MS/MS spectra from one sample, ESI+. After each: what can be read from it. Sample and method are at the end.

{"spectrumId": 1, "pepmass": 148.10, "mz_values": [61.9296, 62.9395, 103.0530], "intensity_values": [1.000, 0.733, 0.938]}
Likely inorganic or metal-containing ion. This scan alone may not settle the call. (p = 0.78). It comes off at 11.0 min.

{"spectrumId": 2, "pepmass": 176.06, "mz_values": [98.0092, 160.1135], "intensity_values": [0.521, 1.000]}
Likely inorganic or metal-containing ion. This scan alone may not settle the call. (p = 0.78). It comes off at 11.0 min.

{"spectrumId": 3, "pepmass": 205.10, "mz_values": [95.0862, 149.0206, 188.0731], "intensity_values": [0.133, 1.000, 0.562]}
Likely inorganic or metal-containing ion. This scan alone may not settle the call. (p = 0.78). It comes off at 11.0 min.

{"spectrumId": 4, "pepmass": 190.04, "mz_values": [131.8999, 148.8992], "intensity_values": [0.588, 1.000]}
Likely inorganic or metal-containing ion. This scan alone may not settle the call. (p = 0.78). It comes off at 11.1 min.

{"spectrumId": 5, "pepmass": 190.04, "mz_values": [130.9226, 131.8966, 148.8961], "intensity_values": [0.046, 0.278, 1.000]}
Likely inorganic or metal-containing ion. This scan alone may not settle the call. (p = 0.78). It comes off at 11.1 min.

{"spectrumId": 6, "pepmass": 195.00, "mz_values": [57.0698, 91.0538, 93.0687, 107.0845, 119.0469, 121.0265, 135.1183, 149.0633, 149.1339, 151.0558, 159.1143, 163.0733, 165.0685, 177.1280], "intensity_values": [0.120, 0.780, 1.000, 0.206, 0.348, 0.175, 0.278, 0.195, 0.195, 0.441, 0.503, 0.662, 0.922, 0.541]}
No formula scored well. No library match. It comes off at 11.1 min.

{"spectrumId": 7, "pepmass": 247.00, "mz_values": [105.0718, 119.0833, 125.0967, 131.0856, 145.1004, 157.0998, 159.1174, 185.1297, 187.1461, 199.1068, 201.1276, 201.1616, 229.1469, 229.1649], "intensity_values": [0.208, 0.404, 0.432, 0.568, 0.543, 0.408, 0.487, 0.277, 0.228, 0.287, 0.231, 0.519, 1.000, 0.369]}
Likely inorganic or metal-containing ion. This scan alone may not settle the call. (p = 0.78). It comes off at 11.1 min.

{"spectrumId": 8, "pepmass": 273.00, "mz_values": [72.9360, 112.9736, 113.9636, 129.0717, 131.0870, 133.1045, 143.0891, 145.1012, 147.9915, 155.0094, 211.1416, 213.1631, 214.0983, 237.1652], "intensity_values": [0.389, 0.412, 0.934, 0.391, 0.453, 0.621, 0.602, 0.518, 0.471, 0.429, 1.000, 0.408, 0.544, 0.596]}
No formula scored well. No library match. It comes off at 11.1 min.

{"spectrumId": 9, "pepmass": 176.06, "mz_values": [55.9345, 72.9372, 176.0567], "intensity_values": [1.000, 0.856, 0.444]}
Likely inorganic or metal-containing ion. This scan alone may not settle the call. (p = 0.78). It comes off at 11.1 min.

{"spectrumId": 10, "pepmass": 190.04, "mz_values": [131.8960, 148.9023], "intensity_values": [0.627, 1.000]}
Likely inorganic or metal-containing ion. This scan alone may not settle the call. (p = 0.78). It comes off at 11.1 min.

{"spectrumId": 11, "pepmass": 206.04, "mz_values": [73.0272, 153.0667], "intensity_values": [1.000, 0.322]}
Likely inorganic or metal-containing ion. This scan alone may not settle the call. (p = 0.78). It comes off at 11.1 min.

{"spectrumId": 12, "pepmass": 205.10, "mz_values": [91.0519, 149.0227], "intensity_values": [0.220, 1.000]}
Likely inorganic or metal-containing ion. This scan alone may not settle the call. (p = 0.78). It comes off at 11.2 min.

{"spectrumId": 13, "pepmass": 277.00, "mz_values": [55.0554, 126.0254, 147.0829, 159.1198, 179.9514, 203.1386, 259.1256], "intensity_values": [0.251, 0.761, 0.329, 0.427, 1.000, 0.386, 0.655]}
Likely inorganic or metal-containing ion. This scan alone may not settle the call. (p = 0.78). It comes off at 11.2 min.

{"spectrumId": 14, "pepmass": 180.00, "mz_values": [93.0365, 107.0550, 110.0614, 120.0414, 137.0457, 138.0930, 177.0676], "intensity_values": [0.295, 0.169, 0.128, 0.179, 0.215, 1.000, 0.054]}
Likely inorganic or metal-containing ion. This scan alone may not settle the call. (p = 0.78). It comes off at 11.2 min.

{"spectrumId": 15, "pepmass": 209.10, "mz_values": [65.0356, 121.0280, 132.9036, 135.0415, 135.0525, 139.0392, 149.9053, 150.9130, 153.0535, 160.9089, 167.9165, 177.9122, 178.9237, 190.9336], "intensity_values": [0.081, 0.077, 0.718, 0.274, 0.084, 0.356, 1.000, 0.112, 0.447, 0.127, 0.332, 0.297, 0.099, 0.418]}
Likely inorganic or metal-containing ion. This scan alone may not settle the call. (p = 0.78). It comes off at 11.2 min.

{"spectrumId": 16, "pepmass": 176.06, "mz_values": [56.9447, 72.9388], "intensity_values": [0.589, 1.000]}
Likely inorganic or metal-containing ion. This scan alone may not settle the call. (p = 0.78). It comes off at 11.2 min.

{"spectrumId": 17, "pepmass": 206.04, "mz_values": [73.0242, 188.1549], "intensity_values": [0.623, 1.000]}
Likely inorganic or metal-containing ion. This scan alone may not settle the call. (p = 0.78). It comes off at 11.2 min.

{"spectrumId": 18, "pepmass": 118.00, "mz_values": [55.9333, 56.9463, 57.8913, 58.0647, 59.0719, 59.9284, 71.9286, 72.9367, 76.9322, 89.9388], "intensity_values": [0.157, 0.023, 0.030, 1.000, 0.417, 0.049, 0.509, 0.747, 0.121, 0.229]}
Likely inorganic or metal-containing ion. (p = 0.80). It comes off at 11.2 min.

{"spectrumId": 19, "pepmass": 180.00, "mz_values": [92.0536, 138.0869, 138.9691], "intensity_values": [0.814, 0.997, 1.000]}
Likely inorganic or metal-containing ion. This scan alone may not settle the call. (p = 0.78). It comes off at 11.3 min.

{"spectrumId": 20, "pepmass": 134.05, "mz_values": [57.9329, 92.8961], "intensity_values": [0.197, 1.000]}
Likely inorganic or metal-containing ion. This scan alone may not settle the call. (p = 0.78). It comes off at 11.3 min.

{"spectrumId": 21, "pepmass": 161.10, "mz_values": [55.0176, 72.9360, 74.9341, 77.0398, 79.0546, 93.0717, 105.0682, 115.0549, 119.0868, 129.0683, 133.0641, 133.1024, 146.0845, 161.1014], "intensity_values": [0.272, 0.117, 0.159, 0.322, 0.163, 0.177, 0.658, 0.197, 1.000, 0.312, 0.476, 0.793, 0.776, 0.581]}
Likely inorganic or metal-containing ion. This scan alone may not settle the call. (p = 0.78). It comes off at 11.3 min.

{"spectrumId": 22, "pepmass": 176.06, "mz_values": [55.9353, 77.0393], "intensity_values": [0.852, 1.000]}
Likely inorganic or metal-containing ion. This scan alone may not settle the call. (p = 0.78). It comes off at 11.3 min.

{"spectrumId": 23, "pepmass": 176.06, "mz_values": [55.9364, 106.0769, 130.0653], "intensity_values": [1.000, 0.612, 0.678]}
Likely inorganic or metal-containing ion. This scan alone may not settle the call. (p = 0.78). It comes off at 11.4 min.

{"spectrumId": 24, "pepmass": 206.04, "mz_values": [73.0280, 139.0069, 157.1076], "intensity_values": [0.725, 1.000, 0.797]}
Likely inorganic or metal-containing ion. This scan alone may not settle the call. (p = 0.78). It comes off at 11.4 min.

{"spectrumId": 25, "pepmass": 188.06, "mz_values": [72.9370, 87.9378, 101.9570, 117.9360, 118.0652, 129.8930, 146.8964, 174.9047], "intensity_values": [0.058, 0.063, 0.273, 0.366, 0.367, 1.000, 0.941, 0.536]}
Likely inorganic or metal-containing ion. (p = 0.80). It comes off at 11.4 min.

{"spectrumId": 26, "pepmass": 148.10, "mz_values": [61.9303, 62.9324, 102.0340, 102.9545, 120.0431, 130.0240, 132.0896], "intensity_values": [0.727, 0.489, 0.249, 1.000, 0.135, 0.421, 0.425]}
Likely inorganic or metal-containing ion. (p = 0.80). It comes off at 11.4 min.

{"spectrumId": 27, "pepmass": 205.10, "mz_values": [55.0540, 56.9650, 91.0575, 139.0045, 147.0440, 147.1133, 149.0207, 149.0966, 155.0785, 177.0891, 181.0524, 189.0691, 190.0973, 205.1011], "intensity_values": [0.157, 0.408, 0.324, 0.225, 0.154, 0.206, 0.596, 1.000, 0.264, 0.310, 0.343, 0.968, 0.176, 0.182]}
Likely inorganic or metal-containing ion. This scan alone may not settle the call. (p = 0.78). It comes off at 11.5 min.

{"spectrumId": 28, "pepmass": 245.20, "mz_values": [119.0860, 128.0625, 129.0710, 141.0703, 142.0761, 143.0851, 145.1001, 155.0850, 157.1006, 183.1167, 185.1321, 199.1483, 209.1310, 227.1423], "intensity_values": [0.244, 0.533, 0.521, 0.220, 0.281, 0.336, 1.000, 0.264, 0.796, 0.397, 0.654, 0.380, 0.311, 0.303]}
Likely inorganic or metal-containing ion. This scan alone may not settle the call. (p = 0.78). It comes off at 11.5 min.

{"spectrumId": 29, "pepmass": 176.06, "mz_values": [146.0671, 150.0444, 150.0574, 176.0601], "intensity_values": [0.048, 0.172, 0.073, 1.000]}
Likely inorganic or metal-containing ion. This scan alone may not settle the call. (p = 0.78). It comes off at 11.5 min.

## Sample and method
Sample origin: Mus musculus
Acquired on: ABI Sciex 5600 TripleTOF
Genotype: Ahr knockout (Ahr-/-)
Material: serum
Treatment: none (chow diet)
Run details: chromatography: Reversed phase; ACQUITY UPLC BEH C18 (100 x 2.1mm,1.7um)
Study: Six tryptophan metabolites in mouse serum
